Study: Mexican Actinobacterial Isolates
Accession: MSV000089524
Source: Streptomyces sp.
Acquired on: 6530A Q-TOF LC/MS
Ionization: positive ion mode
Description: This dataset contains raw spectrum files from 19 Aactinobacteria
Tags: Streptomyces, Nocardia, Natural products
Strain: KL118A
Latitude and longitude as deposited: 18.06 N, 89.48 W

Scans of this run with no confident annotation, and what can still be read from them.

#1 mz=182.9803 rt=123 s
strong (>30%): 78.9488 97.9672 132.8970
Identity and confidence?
Likely inorganic or metal-containing ion. This scan alone may not settle the call. Confidence 0.77.

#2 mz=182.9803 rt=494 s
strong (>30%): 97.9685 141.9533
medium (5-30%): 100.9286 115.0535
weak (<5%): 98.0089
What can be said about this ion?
Likely inorganic or metal-containing ion. Confidence 0.80.

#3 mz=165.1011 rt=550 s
strong (>30%): 105.0683 [C8H9+ (CH4N2O lost)]
medium (5-30%): 61.0365 79.0504
Identity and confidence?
Tentative composition C9H13N2O+. Confidence 0.67.
Ranked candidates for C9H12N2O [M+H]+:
- Phenethylurea, NC(=O)NCCc1ccccc1 30%
- (4-methylphenyl)methyl carbamimidate, Cc1ccc(COC(=N)N)cc1 5%
- other 65%

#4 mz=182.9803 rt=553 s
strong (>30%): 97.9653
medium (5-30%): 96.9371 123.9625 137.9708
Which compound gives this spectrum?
Likely inorganic or metal-containing ion. This scan alone may not settle the call. Confidence 0.78.

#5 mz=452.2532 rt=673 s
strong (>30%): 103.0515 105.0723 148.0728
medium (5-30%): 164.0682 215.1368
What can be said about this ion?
Tentative composition C26H34N3O4+.

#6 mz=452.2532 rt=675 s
strong (>30%): 105.0675 [C8H9+]
medium (5-30%): 105.8606 130.0627 [C9H8N+] 153.0638 [C7H9N2O2+] 437.9245
Annotation?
Tentative composition C26H34N3O4+. This scan alone may not settle the call. Confidence 0.70.

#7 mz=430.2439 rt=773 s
strong (>30%): 84.0819 [C5H10N+ tetrahydropyridinium (piperidine type)] 99.0422 [C5H7O2+] 123.1146 [C9H15+] 159.0606 216.1230 [C10H18NO4+]
medium (5-30%): 79.0532 [C6H7+] 81.0656 115.0358 139.0235 [C3H7O6+] 155.9486 160.0424 242.1345 [C12H20NO4+ (C9H16O4 lost)]
weak (<5%): 375.3651
Identity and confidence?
[M+H]+ of C21H35NO8, probably COC(=O)CCC(=O)OCCN1C(C)(C)CC(OC(=O)CCC(=O)OC)CC1(C)C. Confidence 0.75.
Ranked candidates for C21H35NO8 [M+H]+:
- COC(=O)CCC(=O)OCCN1C(C)(C)CC(OC(=O)CCC(=O)OC)CC1(C)C 75%
- other 25%

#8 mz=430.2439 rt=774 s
strong (>30%): 81.0704 [C6H9+] 115.0375 [C5H7O3+ from *C(=O)CCC(=O)OC] 159.0663 216.1228 [C10H18NO4+]
medium (5-30%): 84.0805 [C5H10N+ tetrahydropyridinium (piperidine type)] 99.0432 [C5H7O2+] 110.0946 [C7H12N+] 123.1212 133.0404 144.0687
weak (<5%): 298.1963 [C16H28NO4+ (C5H8O4 lost)]
Annotation?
[M+H]+ of C21H35NO8, probably COC(=O)CCC(=O)OCCN1C(C)(C)CC(OC(=O)CCC(=O)OC)CC1(C)C. Confidence 0.74.
Ranked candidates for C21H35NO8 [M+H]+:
- COC(=O)CCC(=O)OCCN1C(C)(C)CC(OC(=O)CCC(=O)OC)CC1(C)C 74%
- other 26%

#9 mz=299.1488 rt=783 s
strong (>30%): 83.0522 107.0866 [C8H11+ (C7H12O6 lost)] 111.0414 135.0794 [C9H11O+ (C6H12O5 lost)]
medium (5-30%): 69.0382 81.9574 85.0267 [C4H5O2+] 99.0408
weak (<5%): 258.1626
What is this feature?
Likely formula C15H22O6 ([M+H]+, ion C15H23O6+). This scan alone may not settle the call. Confidence 0.87.

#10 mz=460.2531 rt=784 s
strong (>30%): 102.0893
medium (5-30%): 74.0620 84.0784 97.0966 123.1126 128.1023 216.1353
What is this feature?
Small ions: 84.0784 C5H10N+. Ranked ion formulas (unconfirmed): C20H39NNaO9+, score 0.15.

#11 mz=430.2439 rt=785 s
strong (>30%): 123.1169 [C9H15+] 159.0650 [C7H11O4+ from *CCOC(=O)CCC(=O)OC] 216.1231 [C10H18NO4+]
medium (5-30%): 79.0489 81.0708 [C6H9+] 99.0421 [C5H7O2+] 102.0929 115.0403 242.1316
weak (<5%): 69.0731
Which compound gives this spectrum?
[M+H]+ of C21H35NO8, probably COC(=O)CCC(=O)OCCN1C(C)(C)CC(OC(=O)CCC(=O)OC)CC1(C)C. Likely class: Carboxylic acids and derivatives. Confidence 0.77.
Ranked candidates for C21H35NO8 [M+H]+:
- COC(=O)CCC(=O)OCCN1C(C)(C)CC(OC(=O)CCC(=O)OC)CC1(C)C 77%
- other 23%

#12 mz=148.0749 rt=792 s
strong (>30%): 105.0700 [C8H9+ (HNCO lost)] 148.0739 [C9H10NO+ (precursor)]
medium (5-30%): 129.9599
weak (<5%): 105.1080
Identity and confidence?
Tentative composition C9H10NO+. Confidence 0.69.

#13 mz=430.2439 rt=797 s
strong (>30%): 81.0708 [C6H9+] 84.0800 [C5H10N+] 95.0812 159.0659 [C7H11O4+] 216.1191 [C10H18NO4+]
medium (5-30%): 55.0203 99.0489 102.0880 115.0375 [C5H7O3+] 123.1136 133.0501 [C5H9O4+] 184.1639
weak (<5%): 176.0831
What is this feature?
[M+H]+ of C21H35NO8; best candidate, uncertain: COC(=O)CCC(=O)OCCN1C(C)(C)CC(OC(=O)CCC(=O)OC)CC1(C)C. Confidence 0.70.
Ranked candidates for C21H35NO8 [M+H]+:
- COC(=O)CCC(=O)OCCN1C(C)(C)CC(OC(=O)CCC(=O)OC)CC1(C)C 70%
- other 30%

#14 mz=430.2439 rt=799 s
strong (>30%): 123.1159 [C9H15+] 159.0638 [C7H11O4+ from *CCOC(=O)CCC(=O)OC] 216.1237 [C10H18NO4+]
medium (5-30%): 81.0694 [C6H9+] 99.0438 [C5H7O2+] 102.0900 [C5H12NO+] 115.0381 [C5H7O3+ from *C(=O)CCC(=O)OC] 228.0900
Annotation?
[M+H]+ of C21H35NO8, probably COC(=O)CCC(=O)OCCN1C(C)(C)CC(OC(=O)CCC(=O)OC)CC1(C)C. Likely class: Carboxylic acids and derivatives. Confidence 0.76.
Ranked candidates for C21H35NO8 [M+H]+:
- COC(=O)CCC(=O)OCCN1C(C)(C)CC(OC(=O)CCC(=O)OC)CC1(C)C 76%
- other 24%

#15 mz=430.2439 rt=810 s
strong (>30%): 79.0523 [C6H7+] 81.0673 99.0434 [C5H7O2+] 102.0910 [C5H12NO+] 123.1157 [C9H15+] 159.0634 [C7H11O4+ from *CCOC(=O)CCC(=O)OC] 216.1227 [C10H18NO4+]
medium (5-30%): 67.0537 [C5H7+] 95.0818 115.0355 162.0291 239.8435 242.1444
Best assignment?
[M+H]+ of C21H35NO8, probably COC(=O)CCC(=O)OCCN1C(C)(C)CC(OC(=O)CCC(=O)OC)CC1(C)C. Confidence 0.73.
Ranked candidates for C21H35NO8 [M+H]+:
- COC(=O)CCC(=O)OCCN1C(C)(C)CC(OC(=O)CCC(=O)OC)CC1(C)C 73%
- other 27%

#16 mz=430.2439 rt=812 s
strong (>30%): 216.1216 [C10H18NO4+]
medium (5-30%): 99.0414 123.1135 144.1545 159.0650 [C7H11O4+] 319.0139
Identity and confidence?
[M+H]+ of C21H35NO8; best candidate, uncertain: COC(=O)CCC(=O)OCCN1C(C)(C)CC(OC(=O)CCC(=O)OC)CC1(C)C. This scan alone may not settle the call. Confidence 0.68.
Ranked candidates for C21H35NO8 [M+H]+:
- COC(=O)CCC(=O)OCCN1C(C)(C)CC(OC(=O)CCC(=O)OC)CC1(C)C 68%
- other 32%
